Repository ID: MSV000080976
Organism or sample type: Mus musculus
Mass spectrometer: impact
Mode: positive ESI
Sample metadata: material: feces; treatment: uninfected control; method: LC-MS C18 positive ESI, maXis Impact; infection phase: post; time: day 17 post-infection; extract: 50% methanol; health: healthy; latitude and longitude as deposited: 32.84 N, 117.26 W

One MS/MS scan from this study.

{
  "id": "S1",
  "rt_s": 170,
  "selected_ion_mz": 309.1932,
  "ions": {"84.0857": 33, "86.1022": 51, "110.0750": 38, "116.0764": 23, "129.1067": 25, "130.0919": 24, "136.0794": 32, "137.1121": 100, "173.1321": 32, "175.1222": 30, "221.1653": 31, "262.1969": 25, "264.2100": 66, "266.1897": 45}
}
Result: Ion formula C15H25N4O3+; adduct and structure open. A better scan would help confirm this. Some main peaks are unassigned, so the spectrum may be mixed.
